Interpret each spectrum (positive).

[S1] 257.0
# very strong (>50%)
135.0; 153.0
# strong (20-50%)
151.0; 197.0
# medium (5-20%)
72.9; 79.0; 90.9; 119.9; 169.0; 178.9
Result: Reads as inorganic or metal-containing ion. Confidence 0.80. Elutes at 0.9 min.

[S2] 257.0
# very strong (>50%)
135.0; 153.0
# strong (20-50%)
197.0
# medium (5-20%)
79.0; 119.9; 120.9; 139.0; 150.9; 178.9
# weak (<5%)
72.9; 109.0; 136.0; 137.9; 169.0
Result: Reads as inorganic or metal-containing ion. Confidence 0.80. Elutes at 1.4 min.

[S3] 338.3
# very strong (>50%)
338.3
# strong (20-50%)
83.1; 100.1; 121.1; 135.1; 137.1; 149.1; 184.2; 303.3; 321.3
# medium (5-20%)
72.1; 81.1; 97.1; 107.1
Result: C22H44NO+; most likely C22H43NO as [M+H]+. No structure assigned. Confidence 0.74. Elutes at 5.3 min.

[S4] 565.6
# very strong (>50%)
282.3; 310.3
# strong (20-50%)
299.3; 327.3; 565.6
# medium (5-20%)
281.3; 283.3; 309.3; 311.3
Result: [M+H]+ of C36H72N2O2; probably N-[2-(hexadecanoylamino)ethyl]octadecanamide, CCCCCCCCCCCCCCCCCC(=O)NCCNC(=O)CCCCCCCCCCCCCCC or a near isomer. Class: Fatty Acyls. Confidence 0.73. Elutes at 5.6 min.
Structure candidates for C36H72N2O2 [M+H]+, most likely first: N-[2-(hexadecanoylamino)ethyl]octadecanamide, CCCCCCCCCCCCCCCCCC(=O)NCCNC(=O)CCCCCCCCCCCCCCC, p=0.73; none of these, p=0.27

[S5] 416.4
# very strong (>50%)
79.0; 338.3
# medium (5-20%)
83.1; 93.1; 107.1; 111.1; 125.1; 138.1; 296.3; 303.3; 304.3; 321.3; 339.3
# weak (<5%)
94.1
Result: Ion formula probably C27H46NO2+. Elutes at 5.3 min.

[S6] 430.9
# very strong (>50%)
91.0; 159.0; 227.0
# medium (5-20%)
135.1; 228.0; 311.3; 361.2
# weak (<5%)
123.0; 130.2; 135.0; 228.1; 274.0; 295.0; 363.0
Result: Reads as inorganic or metal-containing ion. Confidence 0.80. Elutes at 7.4 min.

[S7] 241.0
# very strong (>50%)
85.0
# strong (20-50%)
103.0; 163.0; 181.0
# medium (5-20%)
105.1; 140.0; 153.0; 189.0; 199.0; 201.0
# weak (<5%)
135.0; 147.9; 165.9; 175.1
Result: Reads as inorganic or metal-containing ion. Confidence 0.80. Elutes at 3.4 min.

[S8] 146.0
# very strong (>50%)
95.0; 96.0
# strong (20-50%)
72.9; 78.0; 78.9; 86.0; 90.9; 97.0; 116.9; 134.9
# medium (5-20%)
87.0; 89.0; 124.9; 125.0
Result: Reads as inorganic or metal-containing ion. This scan alone may not settle the call. Confidence 0.74. Elutes at 0.8 min.

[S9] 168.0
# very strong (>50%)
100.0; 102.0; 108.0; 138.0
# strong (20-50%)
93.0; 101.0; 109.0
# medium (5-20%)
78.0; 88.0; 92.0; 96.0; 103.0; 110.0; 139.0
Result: Probably not a sample metabolite as such: magnesium adduct ion, MgC5H8N2OS+. Confidence 0.67. Elutes at 3.3 min.

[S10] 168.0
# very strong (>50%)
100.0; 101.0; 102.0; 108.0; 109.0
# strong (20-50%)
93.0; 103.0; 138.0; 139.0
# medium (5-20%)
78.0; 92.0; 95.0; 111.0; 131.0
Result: Probably not a sample metabolite as such: magnesium adduct ion, MgC5H8N2OS+. Confidence 0.67. Elutes at 2.5 min.

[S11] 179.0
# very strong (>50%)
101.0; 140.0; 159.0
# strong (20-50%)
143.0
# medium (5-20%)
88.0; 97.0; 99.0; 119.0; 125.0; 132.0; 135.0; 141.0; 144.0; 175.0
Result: Ion formula probably C4H12NaO2S2+. Another ion of the same compound would help confirm this. Elutes at 0.6 min.

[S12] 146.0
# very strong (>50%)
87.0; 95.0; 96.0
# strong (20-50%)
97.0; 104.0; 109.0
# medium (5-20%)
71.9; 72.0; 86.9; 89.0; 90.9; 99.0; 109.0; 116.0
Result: Reads as inorganic or metal-containing ion. This scan alone may not settle the call. Confidence 0.70. Elutes at 3.8 min.

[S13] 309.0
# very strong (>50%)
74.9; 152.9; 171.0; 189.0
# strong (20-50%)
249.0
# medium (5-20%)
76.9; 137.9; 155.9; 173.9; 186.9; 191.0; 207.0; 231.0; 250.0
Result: Reads as inorganic or metal-containing ion. Confidence 0.80. Elutes at 3.7 min.

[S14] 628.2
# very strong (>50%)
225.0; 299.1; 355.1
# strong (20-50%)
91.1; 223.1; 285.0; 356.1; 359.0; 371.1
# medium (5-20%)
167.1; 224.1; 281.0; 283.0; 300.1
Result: Reads as siloxane background ion. Confidence 0.95. Elutes at 5.1 min.

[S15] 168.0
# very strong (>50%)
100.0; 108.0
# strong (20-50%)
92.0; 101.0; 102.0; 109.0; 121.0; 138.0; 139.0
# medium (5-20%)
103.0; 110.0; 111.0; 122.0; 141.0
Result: Probably not a sample metabolite as such: magnesium adduct ion, MgC5H8N2OS+. Confidence 0.58. Elutes at 3.6 min.

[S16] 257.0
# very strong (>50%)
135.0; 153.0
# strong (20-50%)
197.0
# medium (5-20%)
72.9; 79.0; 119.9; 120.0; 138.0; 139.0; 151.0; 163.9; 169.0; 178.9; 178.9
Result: Reads as inorganic or metal-containing ion. This scan alone may not settle the call. Confidence 0.77. Elutes at 2.4 min.

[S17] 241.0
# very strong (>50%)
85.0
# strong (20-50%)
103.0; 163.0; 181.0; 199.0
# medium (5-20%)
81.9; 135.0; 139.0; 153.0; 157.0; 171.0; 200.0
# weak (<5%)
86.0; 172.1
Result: Reads as inorganic or metal-containing ion. Confidence 0.80. Elutes at 0.6 min.

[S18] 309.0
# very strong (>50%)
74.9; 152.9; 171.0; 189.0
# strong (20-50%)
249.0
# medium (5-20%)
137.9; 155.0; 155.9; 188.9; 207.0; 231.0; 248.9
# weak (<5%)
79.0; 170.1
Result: Reads as inorganic or metal-containing ion. Confidence 0.80. Elutes at 3.4 min.

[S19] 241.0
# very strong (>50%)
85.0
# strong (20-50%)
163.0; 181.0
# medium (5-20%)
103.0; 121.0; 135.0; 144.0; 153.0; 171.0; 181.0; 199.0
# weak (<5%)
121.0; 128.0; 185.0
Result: Reads as inorganic or metal-containing ion. Confidence 0.80. Elutes at 2.0 min.

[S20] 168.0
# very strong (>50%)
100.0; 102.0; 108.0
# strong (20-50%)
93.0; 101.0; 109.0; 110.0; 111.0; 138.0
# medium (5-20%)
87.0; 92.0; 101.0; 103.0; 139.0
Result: Probably not a sample metabolite as such: magnesium adduct ion, MgC5H8N2OS+. Confidence 0.67. Elutes at 0.7 min.

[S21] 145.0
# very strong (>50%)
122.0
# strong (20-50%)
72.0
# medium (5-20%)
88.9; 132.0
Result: Reads as inorganic or metal-containing ion. This scan alone may not settle the call. Confidence 0.66. Elutes at 5.8 min.

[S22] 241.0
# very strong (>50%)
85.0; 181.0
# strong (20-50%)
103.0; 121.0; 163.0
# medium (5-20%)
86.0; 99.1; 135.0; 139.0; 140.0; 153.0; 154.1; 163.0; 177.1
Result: Reads as inorganic or metal-containing ion. Confidence 0.80. Elutes at 2.9 min.

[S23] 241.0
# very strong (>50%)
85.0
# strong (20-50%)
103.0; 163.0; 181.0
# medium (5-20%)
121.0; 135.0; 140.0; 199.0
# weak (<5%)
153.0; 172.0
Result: Reads as inorganic or metal-containing ion. Confidence 0.80. Elutes at 2.4 min.

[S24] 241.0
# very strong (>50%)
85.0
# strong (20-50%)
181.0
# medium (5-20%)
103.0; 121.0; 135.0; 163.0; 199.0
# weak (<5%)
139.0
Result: Reads as inorganic or metal-containing ion. Confidence 0.80. Elutes at 1.1 min.

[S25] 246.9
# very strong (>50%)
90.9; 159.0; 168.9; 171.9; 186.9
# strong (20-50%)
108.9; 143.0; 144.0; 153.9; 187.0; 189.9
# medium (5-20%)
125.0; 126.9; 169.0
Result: Reads as inorganic or metal-containing ion. This scan alone may not settle the call. Confidence 0.62. Elutes at 3.4 min.

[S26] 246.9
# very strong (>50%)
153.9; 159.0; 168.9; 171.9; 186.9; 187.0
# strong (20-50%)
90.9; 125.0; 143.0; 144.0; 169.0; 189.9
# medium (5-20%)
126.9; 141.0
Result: Reads as inorganic or metal-containing ion. This scan alone may not settle the call. Confidence 0.58. Elutes at 2.4 min.

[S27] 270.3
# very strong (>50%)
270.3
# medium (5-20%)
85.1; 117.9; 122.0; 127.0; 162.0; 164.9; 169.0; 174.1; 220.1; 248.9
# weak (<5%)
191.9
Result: Ion formula probably C18H40N+. Elutes at 4.1 min.

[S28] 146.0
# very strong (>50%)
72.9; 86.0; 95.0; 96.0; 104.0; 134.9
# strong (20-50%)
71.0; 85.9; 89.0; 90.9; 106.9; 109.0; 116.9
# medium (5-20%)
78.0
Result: Reads as inorganic or metal-containing ion. This scan alone may not settle the call. Confidence 0.65. Elutes at 2.1 min.

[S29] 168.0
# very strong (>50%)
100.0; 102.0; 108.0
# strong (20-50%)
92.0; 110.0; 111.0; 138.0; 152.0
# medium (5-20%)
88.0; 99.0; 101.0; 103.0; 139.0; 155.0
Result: Probably not a sample metabolite as such: magnesium adduct ion, MgC5H8N2OS+. Confidence 0.67. Elutes at 1.5 min.

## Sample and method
Acquired on: Maxis II HD Bruker q-TOF
Sample metadata: run type: standard
Project: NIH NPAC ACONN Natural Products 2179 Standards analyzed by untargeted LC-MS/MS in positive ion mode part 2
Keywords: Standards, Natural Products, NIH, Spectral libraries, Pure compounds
